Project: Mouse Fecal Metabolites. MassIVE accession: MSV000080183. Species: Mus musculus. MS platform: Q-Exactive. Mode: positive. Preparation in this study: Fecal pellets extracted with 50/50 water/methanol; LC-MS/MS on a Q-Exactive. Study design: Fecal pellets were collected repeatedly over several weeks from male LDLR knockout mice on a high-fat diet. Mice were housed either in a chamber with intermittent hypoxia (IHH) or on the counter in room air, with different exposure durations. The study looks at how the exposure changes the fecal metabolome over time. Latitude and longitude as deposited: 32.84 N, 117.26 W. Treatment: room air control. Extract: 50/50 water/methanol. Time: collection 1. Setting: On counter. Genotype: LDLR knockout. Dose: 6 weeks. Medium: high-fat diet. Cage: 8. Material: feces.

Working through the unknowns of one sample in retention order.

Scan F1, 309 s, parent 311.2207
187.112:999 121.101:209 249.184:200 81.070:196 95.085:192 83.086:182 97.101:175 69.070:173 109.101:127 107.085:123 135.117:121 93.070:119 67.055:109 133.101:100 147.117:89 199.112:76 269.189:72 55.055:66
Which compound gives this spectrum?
Composition C18H31O4+; not identified further. (p = 0.90).
Assigned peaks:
  55.055: C4H7+
  67.055: C5H7+
  69.070: C5H9+
  81.070: C6H9+
  83.086: C6H11+
  93.070: C7H9+
  95.085: C7H11+
  97.101: C7H13+
  107.085: C8H11+
  109.101: C8H13+
  133.101: C10H13+
  135.117: C10H15+
  147.117: C11H15+
  249.184: C16H25O2+ loss of C2H6O2

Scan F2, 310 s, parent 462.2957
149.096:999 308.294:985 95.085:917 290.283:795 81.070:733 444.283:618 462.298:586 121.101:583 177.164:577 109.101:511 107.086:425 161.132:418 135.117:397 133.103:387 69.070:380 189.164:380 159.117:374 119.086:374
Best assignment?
Ranked ion formulas (unconfirmed): C25H40N3O5+ (score 0.60, explains 96%). The first would be C25H39N3O5 as [M+H]+. Under C25H40N3O5+: assigned ions: 444.283 C25H38N3O4+, 290.283 C20H36N+, 189.164 C14H21+, 177.164 C13H21+, 161.132 C12H17+, 159.117 C12H15+, 149.096 C10H13O+, 135.117 C10H15+, 119.086 C9H11+, 109.101 C8H13+, 107.086 C8H11+, 95.085 C7H11+, 81.070 C6H9+, 69.070 C5H9+.

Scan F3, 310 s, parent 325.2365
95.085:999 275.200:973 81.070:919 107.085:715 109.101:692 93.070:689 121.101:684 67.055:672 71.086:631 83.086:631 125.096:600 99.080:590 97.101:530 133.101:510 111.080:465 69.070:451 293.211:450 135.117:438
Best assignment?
Ion C19H33O4+, likely [M+H]+ of C19H32O4; structure open. (p = 0.74).
Assigned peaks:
  67.055: C5H7+
  69.070: C5H9+
  71.086: C5H11+
  81.070: C6H9+
  83.086: C6H11+
  93.070: C7H9+
  95.085: C7H11+
  97.101: C7H13+
  99.080: C6H11O+
  107.085: C8H11+
  109.101: C8H13+
  111.080: C7H11O+
  125.096: C8H13O+
  133.101: C10H13+
  135.117: C10H15+
  275.200: C18H27O2+ loss of CH6O2
  293.211: C18H29O3+ loss of CH4O

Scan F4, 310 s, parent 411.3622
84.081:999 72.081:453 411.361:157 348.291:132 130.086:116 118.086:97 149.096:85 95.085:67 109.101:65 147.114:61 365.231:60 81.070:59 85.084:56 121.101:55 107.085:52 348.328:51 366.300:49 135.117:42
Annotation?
A weak lead: FA 18:1 amide of lysine, C24H46N2O3, [M+H]+. (p = 0.61).
Assigned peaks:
  72.081: C4H10N+
  81.070: C6H9+
  84.081: C5H10N+
  95.085: C7H11+
  107.085: C8H11+
  109.101: C8H13+
  118.086: C5H12NO2+
  130.086: C6H12NO2+
  135.117: C10H15+
  147.114: C6H15N2O2+
  149.096: C10H13O+
  348.291: C22H38NO2+ loss of C2H9NO
  348.328: C23H42NO+ loss of CH5NO2
  366.300: C22H40NO3+ loss of C2H7N
  411.361: C24H47N2O3+ (precursor)

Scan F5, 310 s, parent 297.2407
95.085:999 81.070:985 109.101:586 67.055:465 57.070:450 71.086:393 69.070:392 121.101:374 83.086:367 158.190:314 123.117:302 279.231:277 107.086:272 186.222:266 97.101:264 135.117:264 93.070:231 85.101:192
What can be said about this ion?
A weak lead: FA 18:1;O2, C18H34O4, [M+H-H2O]+. (p = 0.54).
Assigned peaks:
  57.070: C4H9+
  67.055: C5H7+
  69.070: C5H9+
  71.086: C5H11+
  81.070: C6H9+
  83.086: C6H11+
  85.101: C6H13+
  93.070: C7H9+
  95.085: C7H11+
  97.101: C7H13+
  107.086: C8H11+
  109.101: C8H13+
  123.117: C9H15+
  135.117: C10H15+
  279.231: C18H31O2+ loss of H2O

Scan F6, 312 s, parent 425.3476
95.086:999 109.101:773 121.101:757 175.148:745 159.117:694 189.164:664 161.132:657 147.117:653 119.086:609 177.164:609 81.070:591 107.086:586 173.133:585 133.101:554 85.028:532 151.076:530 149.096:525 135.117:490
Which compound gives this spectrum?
By mass alone: 173.133 C13H17+, 161.132 C12H17+, 159.117 C12H15+, 147.117 C11H15+, 135.117 C10H15+, 133.101 C10H13+, 119.086 C9H11+, 109.101 C8H13+, 107.086 C8H11+, 95.086 C7H11+, 85.028 C4H5O2+, 81.070 C6H9+. Ranked ion formulas (unconfirmed): C23H45N4O3+ (score 0.18, explains 100%). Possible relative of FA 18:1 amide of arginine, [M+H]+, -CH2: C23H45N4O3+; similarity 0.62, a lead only.

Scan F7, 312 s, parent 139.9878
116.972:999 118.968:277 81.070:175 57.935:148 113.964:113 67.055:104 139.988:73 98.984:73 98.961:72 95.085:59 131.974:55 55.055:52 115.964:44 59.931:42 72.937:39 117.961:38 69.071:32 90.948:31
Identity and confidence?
Likely inorganic or metal-containing ion. (p = 0.80)

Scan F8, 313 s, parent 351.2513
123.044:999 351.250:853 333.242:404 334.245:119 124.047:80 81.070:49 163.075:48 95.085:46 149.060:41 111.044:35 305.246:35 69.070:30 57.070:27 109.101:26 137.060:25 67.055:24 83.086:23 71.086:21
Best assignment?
Neutral losses: H2O to 333.242. Ranked ion formulas (unconfirmed): C21H35O4+ (score 0.78, explains 87%); C19H36NaO4+ (score 0.12, explains 87%). Under C21H35O4+: fragments: 333.242 C21H33O3+, 163.075 C10H11O2+, 149.060 C9H9O2+, 123.044 C7H7O2+, 95.085 C7H11+, 81.070 C6H9+.

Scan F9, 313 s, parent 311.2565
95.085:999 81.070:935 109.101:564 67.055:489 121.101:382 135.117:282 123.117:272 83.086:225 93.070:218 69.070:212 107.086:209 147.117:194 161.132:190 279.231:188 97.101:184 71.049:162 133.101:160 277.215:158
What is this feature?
Composition C19H35O3+; not identified further. A better scan would help confirm this. (p = 0.96).
Assigned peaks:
  67.055: C5H7+
  69.070: C5H9+
  71.049: C4H7O+
  81.070: C6H9+
  83.086: C6H11+
  93.070: C7H9+
  95.085: C7H11+
  97.101: C7H13+
  107.086: C8H11+
  109.101: C8H13+
  123.117: C9H15+
  133.101: C10H13+
  135.117: C10H15+
  147.117: C11H15+
  161.132: C12H17+
  277.215: C18H29O2+ loss of CH6O
  279.231: C18H31O2+ loss of CH4O

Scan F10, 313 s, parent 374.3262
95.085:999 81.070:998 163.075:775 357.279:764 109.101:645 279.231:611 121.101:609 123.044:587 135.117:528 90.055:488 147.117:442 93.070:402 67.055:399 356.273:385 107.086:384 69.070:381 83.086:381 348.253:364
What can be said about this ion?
Tentative composition C21H44NO4+. (p = 0.74).
Assigned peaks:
  67.055: C5H7+
  69.070: C5H9+
  81.070: C6H9+
  83.086: C6H11+
  93.070: C7H9+
  95.085: C7H11+
  107.086: C8H11+
  109.101: C8H13+
  123.044: C7H7O2+
  135.117: C10H15+
  147.117: C11H15+
  279.231: C18H31O2+ loss of C3H13NO2

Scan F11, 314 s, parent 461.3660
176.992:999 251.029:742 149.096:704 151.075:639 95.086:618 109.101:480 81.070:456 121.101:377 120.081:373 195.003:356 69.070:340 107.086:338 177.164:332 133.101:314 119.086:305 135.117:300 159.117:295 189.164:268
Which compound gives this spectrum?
By mass alone: 159.117 C12H15+, 135.117 C10H15+, 133.101 C10H13+, 120.081 C8H10N+, 119.086 C9H11+, 109.101 C8H13+, 107.086 C8H11+, 95.086 C7H11+, 81.070 C6H9+, 69.070 C5H9+. Commonly read as 120.081 (phenylalanine immonium), though other structures fit.

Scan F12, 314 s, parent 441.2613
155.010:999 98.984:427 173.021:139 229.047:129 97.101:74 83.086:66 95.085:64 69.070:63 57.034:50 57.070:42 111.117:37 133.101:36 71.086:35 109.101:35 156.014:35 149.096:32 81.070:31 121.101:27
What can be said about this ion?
A weak lead: LPG O-14:1, C20H41O8P, [M+H]+. (p = 0.63).
Assigned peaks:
  57.034: C3H5O+
  57.070: C4H9+
  69.070: C5H9+
  83.086: C6H11+
  95.085: C7H11+
  97.101: C7H13+
  98.984: H4O4P+
  155.010: C3H8O5P+
  173.021: C3H10O6P+
  229.047: C6H14O7P+

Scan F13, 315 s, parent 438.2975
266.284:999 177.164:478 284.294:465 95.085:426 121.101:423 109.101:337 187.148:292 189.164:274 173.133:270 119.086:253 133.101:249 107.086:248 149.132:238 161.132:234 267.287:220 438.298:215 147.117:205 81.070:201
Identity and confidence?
A weak lead: LPE O-16:1, C21H44NO6P, [M+H]+. A better scan would help confirm this. (p = 0.69).
Assigned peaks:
  81.070: C6H9+
  95.085: C7H11+
  107.086: C8H11+
  109.101: C8H13+
  119.086: C9H11+
  133.101: C10H13+
  147.117: C11H15+
  149.132: C11H17+
  161.132: C12H17+
  173.133: C13H17+
  177.164: C13H21+
  187.148: C14H19+
  189.164: C14H21+
  266.284: C18H36N+
  284.294: C18H38NO+
  438.298: C21H45NO6P+ (precursor)

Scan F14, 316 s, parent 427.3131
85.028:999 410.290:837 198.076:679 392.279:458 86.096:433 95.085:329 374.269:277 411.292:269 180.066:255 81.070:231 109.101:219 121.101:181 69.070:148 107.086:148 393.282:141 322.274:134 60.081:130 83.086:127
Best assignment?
By mass alone: 109.101 C8H13+, 107.086 C8H11+, 95.085 C7H11+, 86.096 C5H12N+, 85.028 C4H5O2+, 83.086 C6H11+, 81.070 C6H9+, 69.070 C5H9+, 60.081 C3H10N+. Commonly read as 86.096 (leucine or isoleucine immonium), 85.028 (the acylcarnitine marker), though other structures fit.

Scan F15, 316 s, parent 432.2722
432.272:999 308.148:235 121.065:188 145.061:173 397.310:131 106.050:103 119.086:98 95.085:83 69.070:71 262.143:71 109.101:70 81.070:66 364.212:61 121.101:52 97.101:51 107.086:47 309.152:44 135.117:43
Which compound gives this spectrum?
Composition C23H39NNaO5+; not identified further. Another ion of the same compound would help confirm this. (p = 0.94).
Assigned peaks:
  69.070: C5H9+
  81.070: C6H9+
  95.085: C7H11+
  97.101: C7H13+
  106.050: C3H8NO3+
  107.086: C8H11+
  109.101: C8H13+
  119.086: C9H11+
  121.065: C8H9O+
  135.117: C10H15+
  432.272: C23H39NNaO5+ (precursor)
